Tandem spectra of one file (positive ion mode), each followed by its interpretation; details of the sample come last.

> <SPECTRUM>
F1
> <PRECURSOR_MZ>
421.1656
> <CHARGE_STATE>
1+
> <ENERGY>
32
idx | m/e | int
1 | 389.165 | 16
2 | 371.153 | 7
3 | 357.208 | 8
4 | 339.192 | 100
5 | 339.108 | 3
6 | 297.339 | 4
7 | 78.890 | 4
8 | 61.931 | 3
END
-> Tentative formulas, best first: C20H30NaO6S+ 0.22. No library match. It comes off at 11.8 min.

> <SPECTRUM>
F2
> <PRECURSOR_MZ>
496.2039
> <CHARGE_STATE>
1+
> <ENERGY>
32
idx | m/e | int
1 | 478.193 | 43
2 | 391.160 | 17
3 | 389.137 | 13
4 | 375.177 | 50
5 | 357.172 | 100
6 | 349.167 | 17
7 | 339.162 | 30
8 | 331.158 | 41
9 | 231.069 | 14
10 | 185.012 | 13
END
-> Neutral losses: H2O to 478.193. No confident formula. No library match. It comes off at 11.8 min.

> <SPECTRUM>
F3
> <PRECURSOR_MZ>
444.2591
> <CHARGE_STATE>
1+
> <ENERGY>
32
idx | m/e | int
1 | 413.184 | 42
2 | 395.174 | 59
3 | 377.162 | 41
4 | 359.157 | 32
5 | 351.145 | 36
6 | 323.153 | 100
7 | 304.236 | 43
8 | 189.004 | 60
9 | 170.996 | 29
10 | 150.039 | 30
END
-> Ion formula probably C23H40NO5S+. What was isolated is the M+2 isotope of that ion. It comes off at 11.9 min.

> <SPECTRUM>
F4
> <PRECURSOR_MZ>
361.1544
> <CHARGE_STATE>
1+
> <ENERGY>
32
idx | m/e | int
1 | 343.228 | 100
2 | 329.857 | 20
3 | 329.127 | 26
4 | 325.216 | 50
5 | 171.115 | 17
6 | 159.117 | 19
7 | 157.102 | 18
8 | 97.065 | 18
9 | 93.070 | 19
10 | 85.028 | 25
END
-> By mass alone: 159.117 C12H15+, 157.102 C12H13+, 97.065 C6H9O+, 93.070 C7H9+, 85.028 C4H5O2+. No confident formula. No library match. The spectrum may be mixed. It comes off at 11.7 min.

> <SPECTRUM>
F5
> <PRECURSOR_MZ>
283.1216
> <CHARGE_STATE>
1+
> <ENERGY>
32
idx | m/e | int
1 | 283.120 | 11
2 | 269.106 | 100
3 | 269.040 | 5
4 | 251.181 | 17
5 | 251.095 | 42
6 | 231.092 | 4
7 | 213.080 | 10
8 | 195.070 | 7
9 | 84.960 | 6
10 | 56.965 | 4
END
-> Neutral losses: CH4O to 251.095. Tentative formulas, best first: C14H20ClN2O2+ 0.15. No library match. It comes off at 11.8 min.

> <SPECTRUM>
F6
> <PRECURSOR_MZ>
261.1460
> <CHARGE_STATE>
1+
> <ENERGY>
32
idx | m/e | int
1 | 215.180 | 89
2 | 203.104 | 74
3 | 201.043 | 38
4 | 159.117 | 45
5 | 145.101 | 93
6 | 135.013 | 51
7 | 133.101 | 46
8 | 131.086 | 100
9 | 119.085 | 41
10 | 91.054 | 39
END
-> By mass alone: 133.101 C10H13+, 119.085 C9H11+, 91.054 C7H7+. Possible markers: 91.054 (benzyl or tropylium). No confident formula. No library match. The spectrum may be mixed. It comes off at 11.2 min.

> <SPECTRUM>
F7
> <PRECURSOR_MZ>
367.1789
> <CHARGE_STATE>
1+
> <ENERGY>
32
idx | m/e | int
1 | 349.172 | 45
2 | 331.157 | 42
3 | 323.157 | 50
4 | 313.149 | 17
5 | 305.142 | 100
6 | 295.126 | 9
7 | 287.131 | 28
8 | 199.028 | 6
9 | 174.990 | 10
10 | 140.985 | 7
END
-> Neutral losses: 2 H2O to 331.157. No confident formula. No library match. The spectrum may be mixed. It comes off at 11.3 min.

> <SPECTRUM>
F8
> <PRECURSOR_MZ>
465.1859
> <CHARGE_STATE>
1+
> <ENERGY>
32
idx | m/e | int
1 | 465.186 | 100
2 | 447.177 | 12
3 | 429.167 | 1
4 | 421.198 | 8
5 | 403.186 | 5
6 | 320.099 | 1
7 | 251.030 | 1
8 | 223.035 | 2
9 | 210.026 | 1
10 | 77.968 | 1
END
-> Neutral losses: H2O to 447.177. No confident formula. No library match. It comes off at 11.5 min.

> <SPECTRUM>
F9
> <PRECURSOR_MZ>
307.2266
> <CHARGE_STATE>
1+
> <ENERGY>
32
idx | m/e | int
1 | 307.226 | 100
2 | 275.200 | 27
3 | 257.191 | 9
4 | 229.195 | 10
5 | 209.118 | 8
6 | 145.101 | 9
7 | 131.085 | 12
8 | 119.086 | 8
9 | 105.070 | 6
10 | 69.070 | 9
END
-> Ion formula C19H31O3+; adduct and structure open. Estimated probability 1.00. It comes off at 11.3 min.
Assigned peaks: 69.070 C5H9+ | 105.070 C8H9+ | 119.086 C9H11+ | 131.085 C10H11+ | 145.101 C11H13+ | 209.118 C12H17O3+ (loss of C7H14) | 229.195 C17H25+ (loss of C2H6O3) | 257.191 C18H25O+ (loss of CH6O2) | 307.226 C19H31O3+ (precursor)

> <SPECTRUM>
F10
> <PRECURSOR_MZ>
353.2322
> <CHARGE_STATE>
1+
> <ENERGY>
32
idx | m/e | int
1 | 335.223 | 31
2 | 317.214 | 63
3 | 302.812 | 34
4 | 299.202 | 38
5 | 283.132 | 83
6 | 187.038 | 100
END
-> Ion formula probably C20H33O5+. It comes off at 11.4 min.

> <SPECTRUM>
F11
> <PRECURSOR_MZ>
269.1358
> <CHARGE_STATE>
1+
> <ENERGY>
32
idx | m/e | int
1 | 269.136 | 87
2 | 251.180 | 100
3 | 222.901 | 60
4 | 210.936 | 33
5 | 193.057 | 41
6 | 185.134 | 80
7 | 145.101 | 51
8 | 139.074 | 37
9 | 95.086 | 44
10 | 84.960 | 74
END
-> Ion formula probably C12H22NaO5+. The call may need more than this one scan. The spectrum may be mixed. It comes off at 11.6 min.

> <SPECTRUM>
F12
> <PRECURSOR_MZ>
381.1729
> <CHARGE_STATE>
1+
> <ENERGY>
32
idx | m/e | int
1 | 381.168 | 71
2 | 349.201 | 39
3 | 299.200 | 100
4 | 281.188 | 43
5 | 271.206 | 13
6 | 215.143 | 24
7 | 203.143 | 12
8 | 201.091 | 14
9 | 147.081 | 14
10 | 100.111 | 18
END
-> No confident formula. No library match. It comes off at 11.5 min.

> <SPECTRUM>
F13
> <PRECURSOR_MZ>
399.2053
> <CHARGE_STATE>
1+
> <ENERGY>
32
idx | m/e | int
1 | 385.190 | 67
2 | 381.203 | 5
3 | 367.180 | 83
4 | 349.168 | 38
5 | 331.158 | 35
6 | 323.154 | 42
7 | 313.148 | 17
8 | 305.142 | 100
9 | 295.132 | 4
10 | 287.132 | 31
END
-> Ion formula probably C22H30NaO5+. What was isolated is the M+2 isotope of that ion. It comes off at 11.3 min.

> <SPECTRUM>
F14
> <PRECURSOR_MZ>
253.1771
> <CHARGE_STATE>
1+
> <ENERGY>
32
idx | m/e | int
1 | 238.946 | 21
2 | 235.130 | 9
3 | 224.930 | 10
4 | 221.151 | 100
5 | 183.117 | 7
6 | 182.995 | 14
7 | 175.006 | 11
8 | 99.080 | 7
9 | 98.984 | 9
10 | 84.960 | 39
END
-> Neutral losses: CH4O to 221.151. No confident formula. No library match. The spectrum may be mixed. It comes off at 11.8 min.

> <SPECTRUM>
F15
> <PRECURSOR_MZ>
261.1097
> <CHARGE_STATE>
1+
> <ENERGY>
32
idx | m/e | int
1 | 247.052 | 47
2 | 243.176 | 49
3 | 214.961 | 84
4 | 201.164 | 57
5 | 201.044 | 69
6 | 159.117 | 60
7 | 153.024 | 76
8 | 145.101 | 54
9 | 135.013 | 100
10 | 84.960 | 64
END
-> Ion formula probably C13H18NaO4+. The call may need more than this one scan. The spectrum may be mixed. It comes off at 11.6 min.

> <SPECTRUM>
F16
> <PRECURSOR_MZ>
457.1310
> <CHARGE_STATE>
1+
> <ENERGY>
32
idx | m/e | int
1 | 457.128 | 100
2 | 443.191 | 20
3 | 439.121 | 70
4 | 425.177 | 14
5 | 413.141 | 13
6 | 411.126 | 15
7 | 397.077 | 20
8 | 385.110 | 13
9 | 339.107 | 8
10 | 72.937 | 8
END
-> Neutral losses: H2O to 439.121, CO2 to 413.141, CH2O2 to 411.126. No confident formula. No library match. It comes off at 11.5 min.

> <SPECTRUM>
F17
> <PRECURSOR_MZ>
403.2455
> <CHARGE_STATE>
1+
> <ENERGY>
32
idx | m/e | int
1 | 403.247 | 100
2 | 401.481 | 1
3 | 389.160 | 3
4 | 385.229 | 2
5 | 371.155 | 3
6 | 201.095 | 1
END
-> Ion formula probably C22H36NaO5+. It comes off at 11.9 min.

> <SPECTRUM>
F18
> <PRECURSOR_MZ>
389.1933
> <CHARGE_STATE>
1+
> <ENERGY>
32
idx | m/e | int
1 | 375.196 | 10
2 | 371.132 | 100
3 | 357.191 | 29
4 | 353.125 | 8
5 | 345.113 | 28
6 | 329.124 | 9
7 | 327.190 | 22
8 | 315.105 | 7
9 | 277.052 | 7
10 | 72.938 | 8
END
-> Ion formula probably C20H30NaO6+. This scan alone may not settle the call. Much of the strong signal is not assigned to this ion. It comes off at 11.8 min.

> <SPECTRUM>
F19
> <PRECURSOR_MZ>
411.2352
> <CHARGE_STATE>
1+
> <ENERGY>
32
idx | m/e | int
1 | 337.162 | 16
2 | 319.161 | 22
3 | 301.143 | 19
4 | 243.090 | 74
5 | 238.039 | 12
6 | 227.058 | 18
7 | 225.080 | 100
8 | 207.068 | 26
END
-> Ion formula probably C20H36NaO7+. Another ion of the same compound would help confirm this. It comes off at 11.7 min.

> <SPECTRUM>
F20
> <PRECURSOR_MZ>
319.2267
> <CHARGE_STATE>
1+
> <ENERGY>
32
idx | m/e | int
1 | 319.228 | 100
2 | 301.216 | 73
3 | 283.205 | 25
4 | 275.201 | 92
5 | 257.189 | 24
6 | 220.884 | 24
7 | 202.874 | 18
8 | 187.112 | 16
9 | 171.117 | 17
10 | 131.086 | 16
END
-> Ion formula C20H31O3+; adduct and structure open. This scan alone may not settle the call. Estimated probability 0.95. It comes off at 11.7 min.
Assigned peaks: 131.086 C10H11+ | 171.117 C13H15+ | 187.112 C13H15O+ | 257.189 C18H25O+ (loss of C2H6O2) | 275.201 C18H27O2+ (loss of C2H4O) | 283.205 C20H27O+ (loss of 2 H2O) | 301.216 C20H29O2+ (loss of H2O) | 319.228 C20H31O3+ (precursor)

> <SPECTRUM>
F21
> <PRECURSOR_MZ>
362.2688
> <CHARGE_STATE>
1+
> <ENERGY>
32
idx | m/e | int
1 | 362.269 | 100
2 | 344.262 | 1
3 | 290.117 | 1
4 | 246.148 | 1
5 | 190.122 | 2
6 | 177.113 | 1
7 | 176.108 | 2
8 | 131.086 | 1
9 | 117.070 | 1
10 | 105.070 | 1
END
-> Ion formula probably C22H36NO3+. Estimated probability 0.78. It comes off at 11.3 min.
Assigned peaks: 105.070 C8H9+ | 117.070 C9H9+ | 131.086 C10H11+ | 176.108 C11H14NO+ | 246.148 C15H20NO2+ | 362.269 C22H36NO3+ (precursor)

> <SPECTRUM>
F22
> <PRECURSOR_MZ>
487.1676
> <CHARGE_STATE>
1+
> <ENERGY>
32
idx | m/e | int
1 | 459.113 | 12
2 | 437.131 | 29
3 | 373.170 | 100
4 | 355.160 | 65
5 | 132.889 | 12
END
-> Tentative formulas, best first: C18H31O15+ 0.17. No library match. It comes off at 11.8 min.

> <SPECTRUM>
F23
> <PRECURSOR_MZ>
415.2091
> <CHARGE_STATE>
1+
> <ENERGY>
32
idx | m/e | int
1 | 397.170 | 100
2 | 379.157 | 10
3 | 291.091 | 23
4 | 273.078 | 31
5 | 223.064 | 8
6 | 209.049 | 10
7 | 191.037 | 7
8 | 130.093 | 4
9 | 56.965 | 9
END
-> Ion formula probably C22H32NaO6+. Another ion of the same compound would help confirm this. It comes off at 11.3 min.

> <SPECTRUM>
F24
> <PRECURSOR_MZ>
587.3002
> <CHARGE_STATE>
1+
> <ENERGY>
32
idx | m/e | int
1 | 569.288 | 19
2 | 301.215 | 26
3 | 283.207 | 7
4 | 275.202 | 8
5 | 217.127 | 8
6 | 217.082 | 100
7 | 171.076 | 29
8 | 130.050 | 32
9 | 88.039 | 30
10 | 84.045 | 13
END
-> By mass alone: 171.076 C7H11N2O3+, 130.050 C5H8NO3+, 88.039 C3H6NO2+, 84.045 C4H6NO+. No confident formula. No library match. It comes off at 11.8 min.

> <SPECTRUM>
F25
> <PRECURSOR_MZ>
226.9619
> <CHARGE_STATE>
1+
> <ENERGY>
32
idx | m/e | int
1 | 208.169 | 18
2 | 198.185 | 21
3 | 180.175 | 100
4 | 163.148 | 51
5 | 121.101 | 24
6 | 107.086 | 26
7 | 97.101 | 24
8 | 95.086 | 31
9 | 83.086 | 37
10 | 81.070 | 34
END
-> No confident formula. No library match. The spectrum may be mixed. It comes off at 11.7 min.

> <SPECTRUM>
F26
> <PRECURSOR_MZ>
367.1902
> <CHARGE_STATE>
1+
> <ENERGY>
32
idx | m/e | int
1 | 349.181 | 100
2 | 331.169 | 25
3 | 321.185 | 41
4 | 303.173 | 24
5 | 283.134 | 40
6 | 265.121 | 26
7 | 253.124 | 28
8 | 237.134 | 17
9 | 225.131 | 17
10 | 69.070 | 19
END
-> Neutral losses: H2O to 349.181, 2 H2O to 331.169, CH2O2 to 321.185, CH2O2 + H2O to 303.173. By mass alone: 69.070 C5H9+. No confident formula. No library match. It comes off at 11.5 min.

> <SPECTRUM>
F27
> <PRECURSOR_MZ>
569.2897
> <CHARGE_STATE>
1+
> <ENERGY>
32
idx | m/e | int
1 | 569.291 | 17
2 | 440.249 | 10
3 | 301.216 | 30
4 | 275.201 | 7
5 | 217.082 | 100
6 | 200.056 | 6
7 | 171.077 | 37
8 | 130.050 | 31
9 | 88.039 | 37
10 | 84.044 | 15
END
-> By mass alone: 171.077 C7H11N2O3+, 130.050 C5H8NO3+, 88.039 C3H6NO2+, 84.044 C4H6NO+. No confident formula. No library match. It comes off at 11.8 min.

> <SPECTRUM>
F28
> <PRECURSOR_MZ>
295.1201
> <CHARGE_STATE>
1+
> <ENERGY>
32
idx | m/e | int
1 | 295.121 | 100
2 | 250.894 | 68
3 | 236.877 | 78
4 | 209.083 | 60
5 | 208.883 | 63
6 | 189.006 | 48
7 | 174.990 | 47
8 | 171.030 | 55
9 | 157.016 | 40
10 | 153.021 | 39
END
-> No confident formula. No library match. The spectrum may be mixed. It comes off at 11.3 min.

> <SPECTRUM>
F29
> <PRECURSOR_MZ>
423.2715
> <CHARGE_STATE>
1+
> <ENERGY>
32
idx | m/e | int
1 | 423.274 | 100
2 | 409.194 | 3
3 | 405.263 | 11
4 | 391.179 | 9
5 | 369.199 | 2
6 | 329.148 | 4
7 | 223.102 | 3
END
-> Ion formula probably C22H40NaO6+. This scan alone may not settle the call. It comes off at 11.4 min.

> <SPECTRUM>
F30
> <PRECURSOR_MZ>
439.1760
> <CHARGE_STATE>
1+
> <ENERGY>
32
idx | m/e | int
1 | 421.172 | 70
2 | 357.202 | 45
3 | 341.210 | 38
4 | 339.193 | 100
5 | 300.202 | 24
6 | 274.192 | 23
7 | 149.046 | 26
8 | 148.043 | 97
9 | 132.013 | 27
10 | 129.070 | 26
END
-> By mass alone: 129.070 C10H9+. No confident formula. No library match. It comes off at 11.5 min.

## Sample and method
Organism: Homo sapiens
Mass spectrometer: Thermo Q Exactive HF-X Orbitrap
Birth outcome: Live birth
Clinical group: normal semen quality
Material: seminal plasma
This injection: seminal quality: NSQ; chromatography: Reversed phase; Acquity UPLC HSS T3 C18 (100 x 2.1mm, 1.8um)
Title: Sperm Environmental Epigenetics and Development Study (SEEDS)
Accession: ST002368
